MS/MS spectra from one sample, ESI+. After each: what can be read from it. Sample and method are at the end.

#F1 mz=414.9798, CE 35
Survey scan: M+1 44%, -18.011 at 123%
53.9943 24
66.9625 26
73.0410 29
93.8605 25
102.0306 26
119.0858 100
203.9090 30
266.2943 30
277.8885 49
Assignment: By mass alone: 119.0858 C9H11+. RT 9.7 min.

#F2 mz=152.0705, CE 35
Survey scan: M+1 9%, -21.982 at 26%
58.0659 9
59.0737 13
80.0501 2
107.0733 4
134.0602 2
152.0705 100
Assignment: Ion C8H10NO2+, likely [M+H]+ of C8H9NO2; structure open. RT 9.7 min.

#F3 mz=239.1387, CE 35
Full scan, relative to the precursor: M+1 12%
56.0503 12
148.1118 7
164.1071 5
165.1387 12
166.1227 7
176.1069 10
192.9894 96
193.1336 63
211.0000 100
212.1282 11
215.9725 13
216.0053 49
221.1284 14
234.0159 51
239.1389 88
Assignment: Best ion formula, uncertain: C12H19N2O3+. Much of the strong signal is not assigned to this ion. RT 9.7 min.

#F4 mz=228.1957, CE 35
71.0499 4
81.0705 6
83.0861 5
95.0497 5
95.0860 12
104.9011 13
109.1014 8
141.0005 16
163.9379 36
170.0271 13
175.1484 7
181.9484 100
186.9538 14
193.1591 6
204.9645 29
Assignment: Best ion formula, uncertain: C13H26NO2+. Much of the strong signal is not assigned to this ion. The spectrum may be mixed. RT 9.8 min.

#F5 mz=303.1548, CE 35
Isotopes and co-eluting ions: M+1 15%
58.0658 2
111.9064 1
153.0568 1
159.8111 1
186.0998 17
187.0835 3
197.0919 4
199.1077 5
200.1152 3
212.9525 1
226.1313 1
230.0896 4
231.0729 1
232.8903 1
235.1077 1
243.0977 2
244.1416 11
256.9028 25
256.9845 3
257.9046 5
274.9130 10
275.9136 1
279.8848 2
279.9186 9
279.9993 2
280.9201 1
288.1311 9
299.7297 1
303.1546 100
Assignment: Ion formula C13H23N2O6+; adduct and structure open. A better scan would help confirm this. RT 9.8 min.

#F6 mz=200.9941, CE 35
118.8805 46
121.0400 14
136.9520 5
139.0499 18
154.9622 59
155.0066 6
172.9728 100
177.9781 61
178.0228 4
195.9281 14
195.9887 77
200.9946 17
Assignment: Reads as inorganic or metal-containing ion. Estimated probability 0.80. The spectrum may be mixed. RT 9.8 min.

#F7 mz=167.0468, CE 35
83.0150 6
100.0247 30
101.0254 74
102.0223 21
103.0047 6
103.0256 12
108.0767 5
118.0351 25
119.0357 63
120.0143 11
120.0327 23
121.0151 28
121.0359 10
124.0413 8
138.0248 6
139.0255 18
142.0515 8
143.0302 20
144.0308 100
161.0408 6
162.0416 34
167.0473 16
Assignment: Best ion formula, uncertain: C7H12KO2+. Another ion of the same compound would help confirm this. Much of the strong signal is not assigned to this ion. The spectrum may be mixed. RT 9.9 min.

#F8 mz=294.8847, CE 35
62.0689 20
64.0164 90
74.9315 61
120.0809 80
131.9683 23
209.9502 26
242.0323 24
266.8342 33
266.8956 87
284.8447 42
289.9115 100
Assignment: Reads as inorganic or metal-containing ion. Estimated probability 0.80. RT 9.9 min.

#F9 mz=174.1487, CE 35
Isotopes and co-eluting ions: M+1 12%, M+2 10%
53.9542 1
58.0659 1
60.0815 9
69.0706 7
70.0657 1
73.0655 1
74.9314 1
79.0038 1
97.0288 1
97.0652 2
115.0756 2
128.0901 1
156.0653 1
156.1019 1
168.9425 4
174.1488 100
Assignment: Tentatively 5-carboxypentyl(trimethyl)azanium, C[N+](C)(C)CCCCCC(=O)O (C9H20NO2, [M]+). Estimated probability 0.66. RT 9.9 min.
Peak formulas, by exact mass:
- 58.0659: C3H8N+
- 60.0815: C3H10N+
- 69.0706: C5H9+
- 70.0657: C4H8N+
- 73.0655: C4H9O+
- 97.0652: C6H9O+ loss of C3H11NO
- 115.0756: C6H11O2+ loss of C3H9N
- 174.1488: precursor
Structure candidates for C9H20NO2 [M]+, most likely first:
- 5-carboxypentyl(trimethyl)azanium, C[N+](C)(C)CCCCCC(=O)O, p=0.66
- something else, p=0.34

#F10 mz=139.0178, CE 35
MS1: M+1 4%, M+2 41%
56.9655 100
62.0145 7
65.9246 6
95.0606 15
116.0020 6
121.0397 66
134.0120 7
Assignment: Reads as calcium adduct ion (CaC4H7N2O+). A better scan would help confirm this. Estimated probability 0.90. RT 10.0 min.

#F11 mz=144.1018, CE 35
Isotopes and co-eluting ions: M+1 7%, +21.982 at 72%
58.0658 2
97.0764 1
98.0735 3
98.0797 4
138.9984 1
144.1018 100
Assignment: Ion formula C7H14NO2+; adduct and structure open. RT 10.0 min.

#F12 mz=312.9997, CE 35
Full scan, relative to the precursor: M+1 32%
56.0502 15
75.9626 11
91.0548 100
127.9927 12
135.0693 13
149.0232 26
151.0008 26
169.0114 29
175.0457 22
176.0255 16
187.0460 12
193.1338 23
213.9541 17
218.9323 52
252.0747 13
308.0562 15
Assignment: By mass alone: 149.0232 C8H5O3+, 91.0548 C7H7+. RT 10.0 min.

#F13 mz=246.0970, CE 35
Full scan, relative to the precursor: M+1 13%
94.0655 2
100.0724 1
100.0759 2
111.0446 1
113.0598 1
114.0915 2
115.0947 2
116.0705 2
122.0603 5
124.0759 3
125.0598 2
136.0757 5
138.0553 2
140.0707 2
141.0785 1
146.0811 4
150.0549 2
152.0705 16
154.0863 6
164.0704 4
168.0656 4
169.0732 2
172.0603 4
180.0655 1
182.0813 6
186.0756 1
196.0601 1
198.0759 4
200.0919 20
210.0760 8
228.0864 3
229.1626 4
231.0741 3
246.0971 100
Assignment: Tentatively Mycosporine glycine, COC1=C(NCC(=O)O)CC(O)(CO)CC1=O (C10H15NO6, [M+H]+). Likely class: Carboxylic acids and derivatives. Estimated probability 0.53. RT 10.0 min.
Peak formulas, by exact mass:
- 94.0655: C6H8N+
- 100.0759: C5H10NO+
- 111.0446: C6H7O2+
- 113.0598: C6H9O2+
- 114.0915: C6H12NO+
- 116.0705: C5H10NO2+
- 122.0603: C7H8NO+
- 124.0759: C7H10NO+
- 125.0598: C7H9O2+
- 136.0757: C8H10NO+
- 138.0553: C7H8NO2+
- 140.0707: C7H10NO2+
- 146.0811: C6H12NO3+
- 150.0549: C8H8NO2+ loss of C2H8O4
- 152.0705: C8H10NO2+ loss of C2H6O4
- 154.0863: C8H12NO2+ loss of C2H4O4
- 164.0704: C9H10NO2+ loss of CH6O4
- 168.0656: C8H10NO3+ loss of C2H6O3
- 169.0732: C8H11NO3+•
- 172.0603: C7H10NO4+ loss of C3H6O2
- 180.0655: C9H10NO3+ loss of CH6O3
- 182.0813: C9H12NO3+ loss of CH2O2 + H2O
- 186.0756: C8H12NO4+ loss of C2H4O2
- 196.0601: C9H10NO4+ loss of CH6O2
- 198.0759: C9H12NO4+ loss of CH4O2
- 200.0919: C9H14NO4+ loss of CH2O2
- 210.0760: C10H12NO4+ loss of 2 H2O
- 228.0864: C10H14NO5+ loss of H2O
- 231.0741: C9H13NO6+•
- 246.0971: precursor
Structure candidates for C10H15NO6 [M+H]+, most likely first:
- Mycosporine glycine, COC1=C(NCC(=O)O)CC(O)(CO)CC1=O, p=0.53
- something else, p=0.47

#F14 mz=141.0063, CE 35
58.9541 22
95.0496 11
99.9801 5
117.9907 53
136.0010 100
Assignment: Reads as magnesium adduct ion (MgC4H6N2Cl+). Estimated probability 0.69. The spectrum may be mixed. RT 10.0 min.

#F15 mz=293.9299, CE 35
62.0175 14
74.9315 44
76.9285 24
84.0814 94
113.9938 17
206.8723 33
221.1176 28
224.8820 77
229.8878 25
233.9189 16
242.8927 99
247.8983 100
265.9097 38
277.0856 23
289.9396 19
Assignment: Reads as inorganic or metal-containing ion. Estimated probability 0.80. The spectrum may be mixed. RT 10.1 min.

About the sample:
Instrument: Q Exactive
Preparation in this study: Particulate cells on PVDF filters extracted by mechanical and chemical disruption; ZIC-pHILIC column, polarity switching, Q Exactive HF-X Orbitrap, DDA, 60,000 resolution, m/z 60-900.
Run type: pooled QC
Method: HILIC positive mode DDA
This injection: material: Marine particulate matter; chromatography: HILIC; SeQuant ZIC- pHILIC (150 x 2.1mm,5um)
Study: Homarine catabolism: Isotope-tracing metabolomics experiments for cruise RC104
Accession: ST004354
